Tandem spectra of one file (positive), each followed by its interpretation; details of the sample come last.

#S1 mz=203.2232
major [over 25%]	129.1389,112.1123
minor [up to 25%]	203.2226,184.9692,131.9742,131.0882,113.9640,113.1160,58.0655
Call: [M+H]+ of C10H26N4; best candidate, uncertain: Spermine, NCCCNCCCCNCCCN. This scan alone may not settle the call. RT 5.7 min.
Ranked candidates for C10H26N4 [M+H]+: Spermine, NCCCNCCCCNCCCN, p=0.52; Thermospermine, NCCCCNCCCNCCCN, p=0.10; none of these, p=0.38
Peaks: 58.0655 C3H8N+; 129.1389 C7H17N2+; 203.2226 precursor

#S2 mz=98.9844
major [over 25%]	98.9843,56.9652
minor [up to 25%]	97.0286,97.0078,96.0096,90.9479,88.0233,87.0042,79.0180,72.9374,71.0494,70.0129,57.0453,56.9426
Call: Best ion formula, uncertain: C2H4KO2+. The call may need more than this one scan. RT 5.7 min.

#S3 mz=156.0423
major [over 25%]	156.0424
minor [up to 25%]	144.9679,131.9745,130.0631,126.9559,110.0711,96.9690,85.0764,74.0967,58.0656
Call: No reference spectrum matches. No confident formula. Mass differences fit C3H9N to 96.9690, H3PO4 to 58.0656. RT 5.8 min.

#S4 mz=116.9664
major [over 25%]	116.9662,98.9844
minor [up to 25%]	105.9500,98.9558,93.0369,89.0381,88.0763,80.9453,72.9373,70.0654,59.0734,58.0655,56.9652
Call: Likely inorganic or metal-containing ion. RT 5.8 min.

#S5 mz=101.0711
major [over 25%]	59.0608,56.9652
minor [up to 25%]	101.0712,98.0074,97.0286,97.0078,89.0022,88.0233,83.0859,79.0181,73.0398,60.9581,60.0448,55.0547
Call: Best ion formula, uncertain: C4H9N2O+. Another ion of the same compound would help confirm this. RT 5.8 min.
Peaks: 59.0608 C2H7N2+; 60.0448 C2H6NO+; 101.0712 precursor

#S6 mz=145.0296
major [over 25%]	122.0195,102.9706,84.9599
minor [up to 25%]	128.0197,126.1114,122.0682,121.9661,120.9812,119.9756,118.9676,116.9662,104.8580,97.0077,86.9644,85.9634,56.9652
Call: Likely inorganic or metal-containing ion. This scan alone may not settle the call. RT 5.8 min.

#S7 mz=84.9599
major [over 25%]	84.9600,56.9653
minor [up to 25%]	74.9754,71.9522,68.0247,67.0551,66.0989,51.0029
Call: Likely inorganic or metal-containing ion. This scan alone may not settle the call. RT 5.8 min.

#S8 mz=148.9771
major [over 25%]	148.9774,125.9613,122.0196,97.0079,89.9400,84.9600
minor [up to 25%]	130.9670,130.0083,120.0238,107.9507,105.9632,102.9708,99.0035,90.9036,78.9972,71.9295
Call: Reads as iron adduct ion (FeC2H7NO3+). This scan alone may not settle the call. RT 5.8 min.

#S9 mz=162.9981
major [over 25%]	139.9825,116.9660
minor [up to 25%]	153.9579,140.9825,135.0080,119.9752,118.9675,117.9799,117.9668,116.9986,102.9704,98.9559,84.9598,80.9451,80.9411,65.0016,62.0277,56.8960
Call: Likely inorganic or metal-containing ion. RT 5.8 min.

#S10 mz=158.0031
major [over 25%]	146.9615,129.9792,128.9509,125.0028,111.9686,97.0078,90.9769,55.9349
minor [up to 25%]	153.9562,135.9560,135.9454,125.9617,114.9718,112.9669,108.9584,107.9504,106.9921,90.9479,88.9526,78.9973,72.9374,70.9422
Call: Likely inorganic or metal-containing ion. RT 5.8 min.

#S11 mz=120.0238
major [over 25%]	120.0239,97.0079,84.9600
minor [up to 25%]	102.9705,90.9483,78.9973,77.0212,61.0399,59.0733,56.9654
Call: Likely inorganic or metal-containing ion. This scan alone may not settle the call. RT 5.8 min.

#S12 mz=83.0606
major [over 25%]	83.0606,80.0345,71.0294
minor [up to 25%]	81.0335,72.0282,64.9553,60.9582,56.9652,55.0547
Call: Likely formula C4H6N2 ([M+H]+, ion C4H7N2+). Much of the strong signal is not assigned to this ion. RT 5.8 min.

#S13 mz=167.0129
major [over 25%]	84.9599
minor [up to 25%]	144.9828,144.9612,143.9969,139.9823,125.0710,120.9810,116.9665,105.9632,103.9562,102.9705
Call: Likely inorganic or metal-containing ion. RT 5.7 min.

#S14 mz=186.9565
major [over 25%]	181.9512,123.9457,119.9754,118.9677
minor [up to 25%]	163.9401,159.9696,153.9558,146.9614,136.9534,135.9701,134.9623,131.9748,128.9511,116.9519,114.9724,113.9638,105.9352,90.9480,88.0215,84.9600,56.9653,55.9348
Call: Likely inorganic or metal-containing ion. RT 5.8 min.

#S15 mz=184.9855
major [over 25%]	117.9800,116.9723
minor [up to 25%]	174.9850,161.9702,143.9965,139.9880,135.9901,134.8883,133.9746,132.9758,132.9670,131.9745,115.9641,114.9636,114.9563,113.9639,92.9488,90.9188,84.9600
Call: Likely inorganic or metal-containing ion. RT 5.7 min.

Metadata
Method: positive mode, data-dependent MS2, Q Exactive
Run type: pooled QC
Project: Metabolomics Workbench ST000288 - GNPS - Metabolomic profiling of AML Cell Lines
